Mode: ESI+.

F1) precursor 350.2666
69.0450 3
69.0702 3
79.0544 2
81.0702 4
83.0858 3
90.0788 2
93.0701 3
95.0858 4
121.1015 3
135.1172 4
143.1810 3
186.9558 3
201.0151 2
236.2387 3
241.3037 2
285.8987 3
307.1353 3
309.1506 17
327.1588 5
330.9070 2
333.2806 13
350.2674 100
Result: Ion formula probably C19H37NNaO3+. Another ion of the same compound would help confirm this. RT 371 s.

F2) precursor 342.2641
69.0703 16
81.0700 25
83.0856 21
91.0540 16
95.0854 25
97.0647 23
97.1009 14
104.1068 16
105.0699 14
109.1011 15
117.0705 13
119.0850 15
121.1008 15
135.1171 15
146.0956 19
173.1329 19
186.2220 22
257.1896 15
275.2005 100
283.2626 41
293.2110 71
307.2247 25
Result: Ion formula probably C19H36NO4+. RT 375 s.
Fragment ions: 293.2110 = C18H29O3+ (CH7NO lost); 283.2626 = C18H35O2+ (CHNO2 lost); 275.2005 = C18H27O2+ (CH9NO2 lost); 257.1896 = C18H25O+ (CH11NO3 lost); 186.2220 = C12H28N+ (C7H8O4 lost); 173.1329 = C13H17+ (C6H19NO4 lost); 135.1171 = C10H15+; 121.1008 = C9H13+; 119.0850 = C9H11+; 117.0705 = C9H9+; 109.1011 = C8H13+; 105.0699 = C8H9+; 97.1009 = C7H13+; 97.0647 = C6H9O+; 95.0854 = C7H11+; 91.0540 = C7H7+; 83.0856 = C6H11+; 81.0700 = C6H9+; 69.0703 = C5H9+

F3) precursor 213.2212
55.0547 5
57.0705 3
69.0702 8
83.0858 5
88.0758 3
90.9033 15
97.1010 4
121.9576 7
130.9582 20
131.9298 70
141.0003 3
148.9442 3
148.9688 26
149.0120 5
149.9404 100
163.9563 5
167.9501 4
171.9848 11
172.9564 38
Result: Ion formula probably C14H29O+. Another ion of the same compound would help confirm this. Much of the strong signal is not assigned to this ion. RT 387 s.

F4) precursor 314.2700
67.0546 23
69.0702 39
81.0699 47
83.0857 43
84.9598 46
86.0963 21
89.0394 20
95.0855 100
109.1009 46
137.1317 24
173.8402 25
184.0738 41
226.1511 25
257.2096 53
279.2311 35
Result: Fragments with one fitting formula: 109.1009 C8H13+, 95.0855 C7H11+, 86.0963 C5H12N+, 83.0857 C6H11+, 81.0699 C6H9+, 69.0702 C5H9+, 67.0546 C5H7+. No formula scored well. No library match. RT 393 s.

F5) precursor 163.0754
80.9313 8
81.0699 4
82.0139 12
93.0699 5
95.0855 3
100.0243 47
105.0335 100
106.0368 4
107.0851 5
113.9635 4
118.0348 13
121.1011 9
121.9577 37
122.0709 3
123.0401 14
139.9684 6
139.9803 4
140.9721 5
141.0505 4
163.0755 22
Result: Ion formula C10H11O2+; adduct and structure open. RT 395 s.

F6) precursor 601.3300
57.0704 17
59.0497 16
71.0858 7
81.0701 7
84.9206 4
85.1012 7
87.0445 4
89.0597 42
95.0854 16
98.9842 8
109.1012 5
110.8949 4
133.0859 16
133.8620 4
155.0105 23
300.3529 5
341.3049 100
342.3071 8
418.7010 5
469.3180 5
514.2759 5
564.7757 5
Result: Fragments with one fitting formula: 133.0859 C6H13O3+, 95.0854 C7H11+, 89.0597 C4H9O2+, 85.1012 C6H13+, 81.0701 C6H9+, 71.0858 C5H11+, 59.0497 C3H7O+, 57.0704 C4H9+. No formula scored well. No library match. RT 407 s.

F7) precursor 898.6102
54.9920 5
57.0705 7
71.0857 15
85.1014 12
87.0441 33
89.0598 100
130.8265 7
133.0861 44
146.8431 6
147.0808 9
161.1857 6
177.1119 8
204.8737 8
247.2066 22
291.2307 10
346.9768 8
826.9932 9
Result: [M+NH4]+ of C45H84O16; a weak lead is CCCCCCCCCc1ccc(OCCOCCOCCOCCOCCOCCOCCOCCOCCOCCOCCOCCOCCOCCOCCO)cc1 or something close to it. RT 409 s.
Fragment ions: 291.2307 = C19H31O2+; 247.2066 = C17H27O+; 177.1119 = C8H17O4+; 147.0808 = C10H11O+; 133.0861 = C6H13O3+; 89.0598 = C4H9O2+; 87.0441 = C4H7O2+; 85.1014 = C6H13+; 71.0857 = C5H11+; 57.0705 = C4H9+
Ranked candidates for C45H84O16 [M+NH4]+: CCCCCCCCCc1ccc(OCCOCCOCCOCCOCCOCCOCCOCCOCCOCCOCCOCCOCCOCCOCCO)cc1: 0.38; CCCCCCCCCc1ccccc1OCCOCCOCCOCCOCCOCCOCCOCCOCCOCCOCCOCCOCCOCCOCCO: 0.06; CCC(C)CCC(CC)c1ccc(OCCOCCOCCOCCOCCOCCOCCOCCOCCOCCOCCOCCOCCOCCOCCO)cc1: 0.04; CCCCCCC(C)(C)c1ccc(OCCOCCOCCOCCOCCOCCOCCOCCOCCOCCOCCOCCOCCOCCOCCO)cc1: 0.04; CCCCCC(C)(CC)c1ccc(OCCOCCOCCOCCOCCOCCOCCOCCOCCOCCOCCOCCOCCOCCOCCO)cc1: 0.03; not listed: 0.45

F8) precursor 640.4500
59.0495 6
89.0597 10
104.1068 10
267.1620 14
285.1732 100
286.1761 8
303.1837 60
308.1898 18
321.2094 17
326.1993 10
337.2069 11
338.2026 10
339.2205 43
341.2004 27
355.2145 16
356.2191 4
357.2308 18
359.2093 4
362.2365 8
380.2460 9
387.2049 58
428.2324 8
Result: Fragments with one fitting formula: 104.1068 C5H14NO+, 89.0597 C4H9O2+, 59.0495 C3H7O+. No formula scored well. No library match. RT 422 s.

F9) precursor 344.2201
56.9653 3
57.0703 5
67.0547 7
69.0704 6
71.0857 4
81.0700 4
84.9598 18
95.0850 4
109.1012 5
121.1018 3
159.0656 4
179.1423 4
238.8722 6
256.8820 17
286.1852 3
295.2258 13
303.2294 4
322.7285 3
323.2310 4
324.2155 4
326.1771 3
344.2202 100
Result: Ion formula probably C19H31NNaO3+. Another ion of the same compound would help confirm this. RT 423 s.

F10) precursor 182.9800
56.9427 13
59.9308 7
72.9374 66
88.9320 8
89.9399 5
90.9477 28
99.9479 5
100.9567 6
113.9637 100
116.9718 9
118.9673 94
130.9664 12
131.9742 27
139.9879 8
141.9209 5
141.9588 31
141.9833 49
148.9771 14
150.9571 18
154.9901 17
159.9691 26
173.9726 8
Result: Reads as inorganic or metal-containing ion. RT 429 s.

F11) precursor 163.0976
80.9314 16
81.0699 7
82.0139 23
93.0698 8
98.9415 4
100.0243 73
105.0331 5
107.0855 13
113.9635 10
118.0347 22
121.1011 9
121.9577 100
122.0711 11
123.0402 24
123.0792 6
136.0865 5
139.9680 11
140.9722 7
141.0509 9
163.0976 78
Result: Fragments with one fitting formula: 122.0711 C6H8N3+, 121.1011 C9H13+, 107.0855 C8H11+, 93.0698 C7H9+. No formula scored well. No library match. RT 432 s.

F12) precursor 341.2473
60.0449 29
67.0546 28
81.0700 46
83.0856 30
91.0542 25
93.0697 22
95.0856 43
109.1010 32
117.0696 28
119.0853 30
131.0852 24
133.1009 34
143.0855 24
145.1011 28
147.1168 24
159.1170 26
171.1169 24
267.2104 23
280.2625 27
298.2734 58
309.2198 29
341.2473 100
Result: Ion formula C23H33O2+; adduct and structure open. RT 442 s.
Fragment ions: 341.2473 = C23H33O2+ (precursor); 309.2198 = C22H29O+ (CH4O lost); 267.2104 = C20H27+ (C3H6O2 lost); 171.1169 = C13H15+ (C10H18O2 lost); 159.1170 = C12H15+ (C11H18O2 lost); 147.1168 = C11H15+ (C12H18O2 lost); 145.1011 = C11H13+ (C12H20O2 lost); 143.0855 = C11H11+ (C12H22O2 lost); 133.1009 = C10H13+; 131.0852 = C10H11+; 119.0853 = C9H11+; 117.0696 = C9H9+; 109.1010 = C8H13+; 95.0856 = C7H11+; 93.0697 = C7H9+; 91.0542 = C7H7+; 83.0856 = C6H11+; 81.0700 = C6H9+; 67.0546 = C5H7+

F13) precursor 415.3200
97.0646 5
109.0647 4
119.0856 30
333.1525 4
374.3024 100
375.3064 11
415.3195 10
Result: Fragments with one fitting formula: 119.0856 C9H11+, 97.0646 C6H9O+. No formula scored well. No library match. RT 450 s.

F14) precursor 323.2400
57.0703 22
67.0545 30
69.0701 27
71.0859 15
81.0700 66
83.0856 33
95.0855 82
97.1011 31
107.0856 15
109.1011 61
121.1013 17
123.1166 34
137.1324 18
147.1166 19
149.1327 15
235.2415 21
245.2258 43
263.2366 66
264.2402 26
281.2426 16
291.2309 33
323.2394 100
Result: Candidate ion formulas, none certain: C20H35OS+ (score 0.54, explains 87%). If C20H35OS+: main product ions: 263.2366 C18H31O+, 245.2258 C18H29+, 235.2415 C17H31+, 149.1327 C11H17+, 147.1166 C11H15+, 137.1324 C10H17+, 123.1166 C9H15+, 121.1013 C9H13+, 109.1011 C8H13+, 107.0856 C8H11+, 97.1011 C7H13+, 95.0855 C7H11+, 83.0856 C6H11+, 81.0700 C6H9+, 71.0859 C5H11+, 69.0701 C5H9+, 67.0545 C5H7+, 57.0703 C4H9+. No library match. RT 451 s.

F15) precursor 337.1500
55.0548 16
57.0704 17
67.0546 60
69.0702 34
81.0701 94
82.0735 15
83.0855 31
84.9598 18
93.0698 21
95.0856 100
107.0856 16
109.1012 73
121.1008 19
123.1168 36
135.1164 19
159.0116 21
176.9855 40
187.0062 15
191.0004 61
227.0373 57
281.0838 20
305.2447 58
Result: Fragments with one fitting formula: 135.1164 C10H15+, 123.1168 C9H15+, 121.1008 C9H13+, 109.1012 C8H13+, 107.0856 C8H11+, 95.0856 C7H11+, 93.0698 C7H9+, 83.0855 C6H11+, 81.0701 C6H9+, 69.0702 C5H9+, 67.0546 C5H7+, 57.0704 C4H9+, 55.0548 C4H7+. Candidate ion formulas, none certain: C14H25O9+ (score 0.16, explains 65%). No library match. RT 452 s.

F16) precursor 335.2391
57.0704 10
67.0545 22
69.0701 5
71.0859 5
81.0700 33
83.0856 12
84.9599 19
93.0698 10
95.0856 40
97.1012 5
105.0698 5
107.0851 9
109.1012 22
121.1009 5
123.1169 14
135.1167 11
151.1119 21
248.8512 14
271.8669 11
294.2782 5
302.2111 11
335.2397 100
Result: Fragments with one fitting formula: 151.1119 C10H15O+, 135.1167 C10H15+, 123.1169 C9H15+, 121.1009 C9H13+, 109.1012 C8H13+, 107.0851 C8H11+, 105.0698 C8H9+, 97.1012 C7H13+, 95.0856 C7H11+, 93.0698 C7H9+, 83.0856 C6H11+, 81.0700 C6H9+, 71.0859 C5H11+, 69.0701 C5H9+, 67.0545 C5H7+, 57.0704 C4H9+. Candidate ion formulas, none certain: C21H35OS+ (score 0.35, explains 76%). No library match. RT 454 s.

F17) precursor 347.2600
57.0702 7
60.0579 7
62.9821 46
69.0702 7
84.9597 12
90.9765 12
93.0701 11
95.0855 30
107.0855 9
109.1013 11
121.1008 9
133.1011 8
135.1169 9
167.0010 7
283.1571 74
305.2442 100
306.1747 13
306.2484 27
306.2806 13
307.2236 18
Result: Fragments with one fitting formula: 135.1169 C10H15+, 133.1011 C10H13+, 121.1008 C9H13+, 109.1013 C8H13+, 107.0855 C8H11+, 95.0855 C7H11+, 93.0701 C7H9+, 69.0702 C5H9+, 57.0702 C4H9+. No formula scored well. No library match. RT 454 s.

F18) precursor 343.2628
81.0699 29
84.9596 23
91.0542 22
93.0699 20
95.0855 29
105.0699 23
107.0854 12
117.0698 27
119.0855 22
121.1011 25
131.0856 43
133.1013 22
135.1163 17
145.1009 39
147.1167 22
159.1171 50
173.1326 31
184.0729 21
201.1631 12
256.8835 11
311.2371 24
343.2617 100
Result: Neutral losses: CH4O to 311.2371. Candidate ion formulas, none certain: C23H35O2+ (score 0.83, explains 91%). If C23H35O2+: fragments: 311.2371 C22H31O+, 201.1631 C15H21+, 173.1326 C13H17+, 159.1171 C12H15+, 147.1167 C11H15+, 145.1009 C11H13+, 135.1163 C10H15+, 133.1013 C10H13+, 131.0856 C10H11+, 121.1011 C9H13+, 119.0855 C9H11+, 117.0698 C9H9+, 107.0854 C8H11+, 105.0699 C8H9+, 95.0855 C7H11+, 93.0699 C7H9+, 91.0542 C7H7+, 81.0699 C6H9+. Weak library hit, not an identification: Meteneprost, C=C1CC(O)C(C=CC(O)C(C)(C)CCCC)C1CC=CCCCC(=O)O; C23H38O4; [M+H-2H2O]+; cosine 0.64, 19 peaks. RT 458 s.

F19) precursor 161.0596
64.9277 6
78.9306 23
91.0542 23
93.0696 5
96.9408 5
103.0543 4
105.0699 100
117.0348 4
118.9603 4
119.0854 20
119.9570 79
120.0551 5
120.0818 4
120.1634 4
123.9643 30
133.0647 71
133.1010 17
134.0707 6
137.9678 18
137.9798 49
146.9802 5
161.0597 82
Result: Ion formula C10H9O2+; adduct and structure open. RT 483 s.

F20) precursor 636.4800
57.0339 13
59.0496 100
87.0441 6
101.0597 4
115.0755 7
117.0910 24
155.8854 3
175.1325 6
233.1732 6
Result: Fragments with one fitting formula: 117.0910 C6H13O2+, 115.0755 C6H11O2+, 87.0441 C4H7O2+, 59.0496 C3H7O+, 57.0339 C3H5O+. Candidate ion formulas, none certain: C35H67NNaO7+ (score 0.19, explains 75%); C37H66NO7+ (score 0.15, explains 75%). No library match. RT 501 s.

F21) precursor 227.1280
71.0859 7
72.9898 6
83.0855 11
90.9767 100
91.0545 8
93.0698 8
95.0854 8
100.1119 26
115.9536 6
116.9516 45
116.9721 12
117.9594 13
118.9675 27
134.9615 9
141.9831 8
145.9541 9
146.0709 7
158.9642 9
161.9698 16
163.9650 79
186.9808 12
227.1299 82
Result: Fragments with one fitting formula: 146.0709 C8H8N3+, 95.0854 C7H11+, 93.0698 C7H9+, 91.0545 C7H7+, 83.0855 C6H11+, 71.0859 C5H11+. No formula scored well. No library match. RT 536 s.

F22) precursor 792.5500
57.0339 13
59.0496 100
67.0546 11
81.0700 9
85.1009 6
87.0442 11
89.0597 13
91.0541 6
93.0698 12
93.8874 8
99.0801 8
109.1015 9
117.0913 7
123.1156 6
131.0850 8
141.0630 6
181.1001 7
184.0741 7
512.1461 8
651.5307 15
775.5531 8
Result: Neutral losses: C2H8NO4P to 651.5307. Fragments with one fitting formula: 131.0850 C10H11+, 117.0913 C6H13O2+, 109.1015 C8H13+, 93.0698 C7H9+, 91.0541 C7H7+, 89.0597 C4H9O2+, 87.0442 C4H7O2+, 85.1009 C6H13+, 81.0700 C6H9+, 67.0546 C5H7+, 59.0496 C3H7O+, 57.0339 C3H5O+. No formula scored well. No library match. RT 556 s.

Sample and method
Sample origin: Mus musculus
Instrument: Q Exactive
Extract: methanol-water (4:1)
Treatment: control (no sleep deprivation)
Strain: C57BL/6N
Health: healthy
Method: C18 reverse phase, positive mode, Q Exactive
Material: serum
Data set: ONR Primary - plasma
Repository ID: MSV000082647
